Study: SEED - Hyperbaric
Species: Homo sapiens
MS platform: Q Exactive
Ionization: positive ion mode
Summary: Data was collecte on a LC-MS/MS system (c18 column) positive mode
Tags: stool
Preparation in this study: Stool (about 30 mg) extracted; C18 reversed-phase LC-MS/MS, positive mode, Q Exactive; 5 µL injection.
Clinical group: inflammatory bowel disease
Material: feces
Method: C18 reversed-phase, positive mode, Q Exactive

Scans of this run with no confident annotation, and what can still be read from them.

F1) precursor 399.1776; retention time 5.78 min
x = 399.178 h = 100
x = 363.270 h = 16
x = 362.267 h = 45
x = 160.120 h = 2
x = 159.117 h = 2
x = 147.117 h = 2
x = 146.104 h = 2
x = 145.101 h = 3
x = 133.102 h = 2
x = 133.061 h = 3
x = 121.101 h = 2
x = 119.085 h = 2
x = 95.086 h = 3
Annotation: Tentative composition C21H28NaO6+. This scan alone may not settle the call.

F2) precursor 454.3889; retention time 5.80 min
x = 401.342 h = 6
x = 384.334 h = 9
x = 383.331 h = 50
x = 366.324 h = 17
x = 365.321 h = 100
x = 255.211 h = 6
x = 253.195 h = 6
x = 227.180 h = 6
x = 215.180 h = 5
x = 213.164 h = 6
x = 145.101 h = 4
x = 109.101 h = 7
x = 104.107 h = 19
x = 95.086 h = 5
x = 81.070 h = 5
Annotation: [M+NH4]+ of C27H48O4; probably 5beta-cholestane-3alpha,7alpha,12alpha,26-tetrol, CC(CO)CCCC(C)C1CCC2C3C(O)CC4CC(O)CCC4(C)C3CC(O)C12C or a near isomer. Estimated probability 0.87.
Peak formulas, by exact mass: m/z 401.342 C27H45O2+ loss of 2 H2O + NH3; m/z 383.331 C27H43O+ loss of H9NO3; m/z 365.321 C27H41+ loss of H11NO4; m/z 227.180 C17H23+; m/z 215.180 C16H23+; m/z 213.164 C16H21+; m/z 145.101 C11H13+; m/z 109.101 C8H13+; m/z 95.086 C7H11+; m/z 81.070 C6H9+
Ranked candidates for C27H48O4 [M+NH4]+: Cholestane-3,7,12,25-tetrol, CC(CCCC(C)(C)O)C1CCC2C3C(O)CC4CC(O)CCC4(C)C3CC(O)C12C (0.11); 5beta-cholestane-3alpha,7alpha,12alpha,26-tetrol, CC(CO)CCCC(C)C1CCC2C3C(O)CC4CC(O)CCC4(C)C3CC(O)C12C (0.08); 5beta-cholestane-3alpha,7alpha,12alpha,24-tetrol, CC(C)C(O)CCC(C)C1CCC2C3C(O)CC4CC(O)CCC4(C)C3CC(O)C12C (0.05); 5beta-Cholestane-3alpha,7alpha,12alpha,23-tetrol, CC(C)CC(O)CC(C)C1CCC2C3C(O)CC4CC(O)CCC4(C)C3CC(O)C12C (0.03); something else (0.73)

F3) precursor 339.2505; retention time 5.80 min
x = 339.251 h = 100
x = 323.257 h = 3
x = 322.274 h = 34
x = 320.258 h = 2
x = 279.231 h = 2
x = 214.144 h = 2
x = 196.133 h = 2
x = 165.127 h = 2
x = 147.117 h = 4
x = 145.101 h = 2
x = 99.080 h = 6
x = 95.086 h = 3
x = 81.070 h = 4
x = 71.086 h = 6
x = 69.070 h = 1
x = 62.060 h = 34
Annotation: The ion is C18H36NaO4+.

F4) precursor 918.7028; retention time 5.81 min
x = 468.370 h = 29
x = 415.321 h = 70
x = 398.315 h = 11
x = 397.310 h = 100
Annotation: [2M+NH4]+ of C27H46O5; best candidate, uncertain: trihydroxycholestanoic acid, CC(CCCC(C)C1CCC2C3C(O)CC4CC(O)CCC4(C)C3CC(O)C12C)C(=O)O. Another ion of the same compound would help confirm this. Estimated probability 0.54.
Peak formulas, by exact mass: m/z 468.370 C27H50NO5+; m/z 415.321 C27H43O3+; m/z 397.310 C27H41O2+

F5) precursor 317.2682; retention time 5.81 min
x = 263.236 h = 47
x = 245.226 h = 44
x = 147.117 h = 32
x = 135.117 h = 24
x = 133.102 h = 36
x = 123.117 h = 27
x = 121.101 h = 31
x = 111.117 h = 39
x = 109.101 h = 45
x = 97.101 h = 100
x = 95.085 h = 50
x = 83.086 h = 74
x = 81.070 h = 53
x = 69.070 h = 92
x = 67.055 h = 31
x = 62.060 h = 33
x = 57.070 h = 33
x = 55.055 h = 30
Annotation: [M+H]+ of C18H36O4; probably 9,10-Dihydroxystearic acid, CCCCCCCCC(O)C(O)CCCCCCCC(=O)O or a near isomer. Estimated probability 0.83.
Peak formulas, by exact mass: m/z 263.236 C18H31O+ loss of 3 H2O; m/z 245.226 C18H29+ loss of H8O4; m/z 147.117 C11H15+; m/z 135.117 C10H15+; m/z 133.102 C10H13+; m/z 123.117 C9H15+; m/z 121.101 C9H13+; m/z 111.117 C8H15+; m/z 109.101 C8H13+; m/z 97.101 C7H13+; m/z 95.085 C7H11+; m/z 83.086 C6H11+; m/z 81.070 C6H9+; m/z 69.070 C5H9+; m/z 67.055 C5H7+; m/z 57.070 C4H9+; m/z 55.055 C4H7+

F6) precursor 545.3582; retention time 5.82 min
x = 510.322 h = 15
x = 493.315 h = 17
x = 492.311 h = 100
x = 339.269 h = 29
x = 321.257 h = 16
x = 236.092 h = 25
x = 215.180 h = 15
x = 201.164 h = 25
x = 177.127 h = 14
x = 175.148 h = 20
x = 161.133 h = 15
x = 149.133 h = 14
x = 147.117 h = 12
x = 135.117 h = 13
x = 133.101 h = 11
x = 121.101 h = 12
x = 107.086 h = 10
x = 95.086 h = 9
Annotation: Tentatively CC(CCC(=O)Nc1ccc(O)c(C(=O)O)c1)C1CCC2C3C(O)CC4CC(O)CCC4(C)C3CCC12C or a related isomer (C31H45NO6, [M+NH4]+). Estimated probability 0.51.
Peak formulas, by exact mass: m/z 510.322 C31H44NO5+ loss of H2O + NH3; m/z 492.311 C31H42NO4+ loss of 2 H2O + NH3; m/z 339.269 C24H35O+; m/z 321.257 C24H33+; m/z 236.092 C12H14NO4+; m/z 215.180 C16H23+; m/z 201.164 C15H21+; m/z 177.127 C12H17O+; m/z 175.148 C13H19+; m/z 161.133 C12H17+; m/z 149.133 C11H17+; m/z 147.117 C11H15+; m/z 135.117 C10H15+; m/z 133.101 C10H13+; m/z 121.101 C9H13+; m/z 107.086 C8H11+; m/z 95.086 C7H11+
Ranked candidates for C31H45NO6 [M+NH4]+: CC(CCC(=O)Nc1ccc(O)c(C(=O)O)c1)C1CCC2C3C(O)CC4CC(O)CCC4(C)C3CCC12C (0.27); something else (0.73)

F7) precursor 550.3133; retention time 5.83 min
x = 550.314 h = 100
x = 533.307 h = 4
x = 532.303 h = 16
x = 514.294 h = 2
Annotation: C31H45NNaO6+; most likely C31H45NO6 as [M+Na]+. No structure assigned. Class: Steroids and steroid derivatives. Estimated probability 0.87.
Peak formulas, by exact mass: m/z 550.314 precursor; m/z 532.303 C31H43NNaO5+ loss of H2O
Ranked candidates for C31H45NO6 [M+Na]+: CC(CCC(=O)Nc1ccc(O)c(C(=O)O)c1)C1CCC2C3CCC4CC(O)CCC4(C)C3CC(O)C12C (in silico) (0.14); CC(CCC(=O)Nc1ccc(O)c(C(=O)O)c1)C1CCC2C3C(O)CC4CC(O)CCC4(C)C3CCC12C (0.09); something else (0.77)

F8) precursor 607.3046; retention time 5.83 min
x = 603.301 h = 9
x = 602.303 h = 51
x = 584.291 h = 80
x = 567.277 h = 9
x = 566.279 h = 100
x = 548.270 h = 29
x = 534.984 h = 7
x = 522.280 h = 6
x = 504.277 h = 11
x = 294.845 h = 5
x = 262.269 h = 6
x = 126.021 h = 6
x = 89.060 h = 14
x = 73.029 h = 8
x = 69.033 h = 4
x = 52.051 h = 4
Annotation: Small ions: 89.060 C4H9O2+, 73.029 C3H5O2+.

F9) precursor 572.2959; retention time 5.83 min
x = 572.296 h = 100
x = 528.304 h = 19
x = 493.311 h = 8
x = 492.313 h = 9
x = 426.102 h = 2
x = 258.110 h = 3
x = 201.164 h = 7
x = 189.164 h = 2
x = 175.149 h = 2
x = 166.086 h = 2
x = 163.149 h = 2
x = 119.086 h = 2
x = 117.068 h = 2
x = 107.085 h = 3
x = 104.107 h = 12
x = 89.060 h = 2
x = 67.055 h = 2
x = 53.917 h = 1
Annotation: Small ions: 119.086 C9H11+, 107.085 C8H11+, 104.107 C5H14NO+, 89.060 C4H9O2+, 67.055 C5H7+. Commonly read as 104.107 (choline), though other structures fit. Formula candidates: C26H48NNaO9P+ (84% of fragment height).

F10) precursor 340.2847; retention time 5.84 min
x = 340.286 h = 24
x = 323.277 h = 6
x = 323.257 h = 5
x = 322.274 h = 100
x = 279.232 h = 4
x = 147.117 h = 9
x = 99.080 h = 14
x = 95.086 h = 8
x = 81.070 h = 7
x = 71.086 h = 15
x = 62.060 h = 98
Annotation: C20H38NO3+; most likely C20H37NO3 as [M+H]+. No structure assigned. Estimated probability 0.93.
Peak formulas, by exact mass: m/z 340.286 precursor; m/z 323.257 C20H35O3+ loss of NH3; m/z 322.274 C20H36NO2+ loss of H2O; m/z 279.232 C18H31O2+ loss of C2H7NO; m/z 147.117 C11H15+; m/z 99.080 C6H11O+; m/z 95.086 C7H11+; m/z 81.070 C6H9+; m/z 71.086 C5H11+; m/z 62.060 C2H8NO+

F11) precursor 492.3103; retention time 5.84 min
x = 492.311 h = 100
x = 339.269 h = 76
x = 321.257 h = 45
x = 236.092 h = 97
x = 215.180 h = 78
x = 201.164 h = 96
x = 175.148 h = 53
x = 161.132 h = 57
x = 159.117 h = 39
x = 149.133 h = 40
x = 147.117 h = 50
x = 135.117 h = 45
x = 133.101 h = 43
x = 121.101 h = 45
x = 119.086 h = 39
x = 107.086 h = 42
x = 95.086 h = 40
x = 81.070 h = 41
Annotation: C31H42NO4+; most likely C31H45NO6 as [M+H-2H2O]+. No structure assigned. Estimated probability 0.86.
Peak formulas, by exact mass: m/z 492.311 precursor; m/z 339.269 C24H35O+; m/z 321.257 C24H33+; m/z 236.092 C12H14NO4+; m/z 215.180 C16H23+; m/z 201.164 C15H21+; m/z 175.148 C13H19+; m/z 161.132 C12H17+; m/z 159.117 C12H15+; m/z 149.133 C11H17+; m/z 147.117 C11H15+; m/z 135.117 C10H15+; m/z 133.101 C10H13+; m/z 121.101 C9H13+; m/z 119.086 C9H11+; m/z 107.086 C8H11+; m/z 95.086 C7H11+; m/z 81.070 C6H9+
Ranked candidates for C31H45NO6 [M+H-2H2O]+: CC(CCC(=O)Nc1ccc(O)c(C(=O)O)c1)C1CCC2C3CCC4CC(O)CCC4(C)C3CC(O)C12C (in silico) (0.12); CC(CCC(=O)Nc1ccc(O)c(C(=O)O)c1)C1CCC2C3C(O)CC4CC(O)CCC4(C)C3CCC12C (0.05); something else (0.83)

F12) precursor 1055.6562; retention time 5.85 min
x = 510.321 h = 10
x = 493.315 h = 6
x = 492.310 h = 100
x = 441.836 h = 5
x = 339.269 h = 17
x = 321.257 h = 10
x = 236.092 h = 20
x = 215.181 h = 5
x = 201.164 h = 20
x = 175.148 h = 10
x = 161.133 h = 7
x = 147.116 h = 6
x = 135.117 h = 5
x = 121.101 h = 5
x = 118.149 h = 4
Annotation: Tentative composition C62H91N2O12+. Class: Steroids and steroid derivatives. Estimated probability 0.86.
Peak formulas, by exact mass: m/z 510.321 C31H44NO5+; m/z 492.310 C31H42NO4+; m/z 339.269 C24H35O+; m/z 321.257 C24H33+; m/z 236.092 C12H14NO4+; m/z 201.164 C15H21+; m/z 175.148 C13H19+; m/z 161.133 C12H17+; m/z 147.116 C11H15+; m/z 135.117 C10H15+; m/z 121.101 C9H13+
Ranked candidates for C31H45NO6 [2M+H]+: CC(CCC(=O)Nc1ccc(O)c(C(=O)O)c1)C1CCC2C3CCC4CC(O)CCC4(C)C3CC(O)C12C (in silico) (0.12); CC(CCC(=O)Nc1ccc(O)c(C(=O)O)c1)C1CCC2C3C(O)CC4CC(O)CCC4(C)C3CCC12C (0.06); CC(CCC(=O)c1ccc(O)c(C(=O)O)c1N)C1CCC2C3C(O)CC4CC(O)CCC4(C)C3CCC12C (0.04); something else (0.78)

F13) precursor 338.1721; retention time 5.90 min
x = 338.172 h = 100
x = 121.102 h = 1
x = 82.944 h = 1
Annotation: [M+Na]+ of C19H25NO3, probably piperettine, O=C(CCCCC=Cc1ccc2c(c1)OCO2)N1CCCCC1. Another ion of the same compound would help confirm this. Estimated probability 0.74.
Peak formulas, by exact mass: m/z 338.172 precursor; m/z 121.102 C9H13+

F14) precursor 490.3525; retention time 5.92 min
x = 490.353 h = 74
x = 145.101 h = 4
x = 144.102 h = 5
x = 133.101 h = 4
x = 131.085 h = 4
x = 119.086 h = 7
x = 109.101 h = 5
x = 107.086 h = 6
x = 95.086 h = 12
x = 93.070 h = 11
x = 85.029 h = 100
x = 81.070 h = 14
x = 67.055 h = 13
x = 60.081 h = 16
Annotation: Tentatively the lipid CAR 22:5;O (C29H47NO5, [M+H]+). Estimated probability 0.51.
Peak formulas, by exact mass: m/z 490.353 precursor; m/z 145.101 C11H13+; m/z 144.102 C7H14NO2+; m/z 133.101 C10H13+; m/z 131.085 C10H11+; m/z 119.086 C9H11+; m/z 109.101 C8H13+; m/z 107.086 C8H11+; m/z 95.086 C7H11+; m/z 93.070 C7H9+; m/z 85.029 C4H5O2+; m/z 81.070 C6H9+; m/z 67.055 C5H7+; m/z 60.081 C3H10N+

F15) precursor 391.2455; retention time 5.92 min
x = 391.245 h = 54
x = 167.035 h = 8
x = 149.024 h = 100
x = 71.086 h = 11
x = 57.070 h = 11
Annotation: Tentative composition C21H36NaO5+. The call may need more than this one scan. Estimated probability 0.68.
Peak formulas, by exact mass: m/z 391.245 precursor; m/z 167.035 C8H7O4+; m/z 149.024 C8H5O3+; m/z 71.086 C5H11+; m/z 57.070 C4H9+
Ranked candidates for C21H36O5 [M+Na]+: 1,2r-diacetoxy-4r-hydroxy-n-heptadeca-16-yne, C#CCCCCCCCCCCCC(O)CC(COC(C)=O)OC(C)=O (0.06); [(2R,4R)-2-acetyloxy-1-hydroxyheptadec-16-yn-4-yl] acetate, C#CCCCCCCCCCCCC(CC(CO)OC(C)=O)OC(C)=O (0.06); 1,4r-diacetoxy-2r-hydroxy-n-heptadec-16-yne, C#CCCCCCCCCCCCC(CC(O)COC(C)=O)OC(C)=O (0.03); something else (0.85)

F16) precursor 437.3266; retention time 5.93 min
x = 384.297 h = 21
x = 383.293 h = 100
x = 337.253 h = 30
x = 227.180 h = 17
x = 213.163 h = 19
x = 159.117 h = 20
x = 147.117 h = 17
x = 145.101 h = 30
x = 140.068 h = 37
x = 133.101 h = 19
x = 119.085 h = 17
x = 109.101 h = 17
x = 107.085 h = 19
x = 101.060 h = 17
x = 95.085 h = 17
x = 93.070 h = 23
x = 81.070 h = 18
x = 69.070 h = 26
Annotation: Tentative composition C26H45O5+. Estimated probability 0.80.
Peak formulas, by exact mass: m/z 383.293 C26H39O2+ loss of 3 H2O; m/z 337.253 C24H33O+; m/z 227.180 C17H23+; m/z 213.163 C16H21+; m/z 159.117 C12H15+; m/z 147.117 C11H15+; m/z 145.101 C11H13+; m/z 133.101 C10H13+; m/z 119.085 C9H11+; m/z 109.101 C8H13+; m/z 107.085 C8H11+; m/z 101.060 C5H9O2+; m/z 95.085 C7H11+; m/z 93.070 C7H9+; m/z 81.070 C6H9+; m/z 69.070 C5H9+
Ranked candidates for C26H44O5 [M+H]+: CCOC(=O)CCC(C)C1CCC2C3C(O)CC4CC(O)CCC4(C)C3CC(O)C12C (0.14); CCC1C(O)C2C(CC(O)C3(C)C(C(C)CCC(=O)O)CCC23)C2(C)CCC(O)CC12 (0.11); CCC1C(O)C2C3CCC(C(C)CCC(=O)O)C3(C)CC(O)C2C2(C)CCC(O)CC12 (0.04); something else (0.71)

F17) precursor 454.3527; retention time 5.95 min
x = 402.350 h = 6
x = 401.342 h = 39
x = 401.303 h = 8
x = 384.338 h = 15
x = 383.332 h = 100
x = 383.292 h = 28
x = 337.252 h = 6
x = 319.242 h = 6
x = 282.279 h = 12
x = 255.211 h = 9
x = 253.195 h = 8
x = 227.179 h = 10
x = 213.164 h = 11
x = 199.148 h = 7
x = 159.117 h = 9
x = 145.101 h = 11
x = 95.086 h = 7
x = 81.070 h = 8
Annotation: The ion is C26H48NO5+. This scan alone may not settle the call. Much of the strong signal is not assigned to this ion.

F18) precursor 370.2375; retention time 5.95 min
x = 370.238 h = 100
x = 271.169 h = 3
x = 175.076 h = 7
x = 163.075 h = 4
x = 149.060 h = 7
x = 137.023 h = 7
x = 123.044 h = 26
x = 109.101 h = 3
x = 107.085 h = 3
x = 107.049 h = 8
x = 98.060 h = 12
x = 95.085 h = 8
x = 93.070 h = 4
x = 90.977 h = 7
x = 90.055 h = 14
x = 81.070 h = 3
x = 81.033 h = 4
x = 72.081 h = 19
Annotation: C23H32NO3+; most likely C23H31NO3 as [M+H]+. No structure assigned. Estimated probability 0.88.
Peak formulas, by exact mass: m/z 370.238 precursor; m/z 271.169 C18H23O2+ loss of C5H9NO; m/z 175.076 C11H11O2+; m/z 163.075 C10H11O2+; m/z 149.060 C9H9O2+; m/z 137.023 C7H5O3+; m/z 123.044 C7H7O2+; m/z 109.101 C8H13+; m/z 107.085 C8H11+; m/z 107.049 C7H7O+; m/z 98.060 C5H8NO+; m/z 95.085 C7H11+; m/z 93.070 C7H9+; m/z 90.055 C3H8NO2+; m/z 81.070 C6H9+; m/z 81.033 C5H5O+; m/z 72.081 C4H10N+
Ranked candidates for C23H31NO3 [M+H]+: O=C(C=CC=CCCCCCCC=Cc1ccc(O)c(O)c1)N1CCCC1 (in silico) (0.13); something else (0.87)

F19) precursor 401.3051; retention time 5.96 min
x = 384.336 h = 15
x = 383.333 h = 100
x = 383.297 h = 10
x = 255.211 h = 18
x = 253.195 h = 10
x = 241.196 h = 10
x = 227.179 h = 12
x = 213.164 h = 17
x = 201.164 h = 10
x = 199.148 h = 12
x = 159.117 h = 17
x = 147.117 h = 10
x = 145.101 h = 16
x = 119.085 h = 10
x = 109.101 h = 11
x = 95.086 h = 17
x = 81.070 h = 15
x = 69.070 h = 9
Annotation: The ion is C26H41O3+. Class: Steroids and steroid derivatives. Estimated probability 1.00.
Peak formulas, by exact mass: m/z 255.211 C19H27+; m/z 253.195 C19H25+; m/z 241.196 C18H25+; m/z 227.179 C17H23+; m/z 213.164 C16H21+; m/z 201.164 C15H21+; m/z 199.148 C15H19+; m/z 159.117 C12H15+; m/z 147.117 C11H15+; m/z 145.101 C11H13+; m/z 119.085 C9H11+; m/z 109.101 C8H13+; m/z 95.086 C7H11+; m/z 81.070 C6H9+; m/z 69.070 C5H9+
Ranked candidates: Inecalcitol, CC(CC#CC(C)(C)O)C1CCC2C(=CC=C3CC(O)CC(O)C3)CCCC21C as [M+H]+ (0.18); Dihomocholic acid, CC(CCCCC(=O)O)C1CCC2C3C(O)CC4CC(O)CCC4(C)C3CC(O)C12C as [M+H-2H2O]+ (0.05); Dihomoavicholic acid, CC(CCCCC(=O)O)C1C(O)CC2C3C(O)CC4CC(O)CCC4(C)C3CCC21C as [M+H-2H2O]+ (0.03); something else (0.74)

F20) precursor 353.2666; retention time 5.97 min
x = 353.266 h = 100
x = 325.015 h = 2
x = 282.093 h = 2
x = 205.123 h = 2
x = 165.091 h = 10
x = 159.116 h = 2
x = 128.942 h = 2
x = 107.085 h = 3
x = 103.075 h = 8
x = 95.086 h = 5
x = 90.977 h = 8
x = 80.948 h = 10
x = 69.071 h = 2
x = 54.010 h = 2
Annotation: Small ions: 107.085 C8H11+, 103.075 C5H11O2+, 95.086 C7H11+, 69.071 C5H9+.

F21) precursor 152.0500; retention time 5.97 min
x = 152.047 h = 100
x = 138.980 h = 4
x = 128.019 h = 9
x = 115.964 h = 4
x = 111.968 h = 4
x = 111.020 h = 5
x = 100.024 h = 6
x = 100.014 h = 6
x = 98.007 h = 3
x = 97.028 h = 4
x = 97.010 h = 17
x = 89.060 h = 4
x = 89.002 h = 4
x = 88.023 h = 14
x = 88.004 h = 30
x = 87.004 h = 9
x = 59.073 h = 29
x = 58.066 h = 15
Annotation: Small ions: 89.060 C4H9O2+, 58.066 C3H8N+.

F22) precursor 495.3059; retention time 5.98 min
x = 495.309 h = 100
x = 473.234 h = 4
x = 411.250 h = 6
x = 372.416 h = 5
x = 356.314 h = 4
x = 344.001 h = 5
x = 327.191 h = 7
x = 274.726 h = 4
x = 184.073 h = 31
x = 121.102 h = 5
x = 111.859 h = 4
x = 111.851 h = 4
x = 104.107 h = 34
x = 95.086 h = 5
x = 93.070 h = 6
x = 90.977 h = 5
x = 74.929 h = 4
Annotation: Small ions: 104.107 C5H14NO+, 95.086 C7H11+, 93.070 C7H9+. Commonly read as 104.107 (choline), though other structures fit. Formula candidates: C26H43N2O7+ (50% of fragment height).

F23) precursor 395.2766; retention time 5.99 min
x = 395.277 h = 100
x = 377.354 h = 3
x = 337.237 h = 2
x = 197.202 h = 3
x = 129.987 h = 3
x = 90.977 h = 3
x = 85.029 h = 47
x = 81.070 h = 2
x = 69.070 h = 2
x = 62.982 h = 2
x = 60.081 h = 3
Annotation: Small ions: 85.029 C4H5O2+, 60.081 C3H10N+. Commonly read as 85.029 (the acylcarnitine marker), though other structures fit.

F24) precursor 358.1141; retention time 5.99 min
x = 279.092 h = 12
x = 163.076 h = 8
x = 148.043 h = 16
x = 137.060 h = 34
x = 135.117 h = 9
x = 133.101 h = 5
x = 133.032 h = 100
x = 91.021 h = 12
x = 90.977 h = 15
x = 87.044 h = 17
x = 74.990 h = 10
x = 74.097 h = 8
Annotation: Tentative composition C16H24NO4S2+. Estimated probability 0.54.
Peak formulas, by exact mass: m/z 279.092 C14H17NO3S+•; m/z 163.076 C10H11O2+; m/z 148.043 C5H10NO2S+; m/z 137.060 C8H9O2+; m/z 135.117 C10H15+; m/z 133.101 C10H13+; m/z 133.032 C5H9O2S+; m/z 91.021 C3H7OS+; m/z 87.044 C4H7O2+; m/z 74.990 C2H3OS+; m/z 74.097 C4H12N+

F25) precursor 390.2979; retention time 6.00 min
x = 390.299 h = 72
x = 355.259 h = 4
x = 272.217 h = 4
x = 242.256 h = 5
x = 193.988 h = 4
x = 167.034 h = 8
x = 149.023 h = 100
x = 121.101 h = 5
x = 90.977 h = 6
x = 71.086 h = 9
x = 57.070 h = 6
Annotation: Tentative composition C24H40NO3+. Estimated probability 0.52.
Peak formulas, by exact mass: m/z 390.299 precursor; m/z 149.023 C8H5O3+; m/z 121.101 C9H13+; m/z 71.086 C5H11+; m/z 57.070 C4H9+
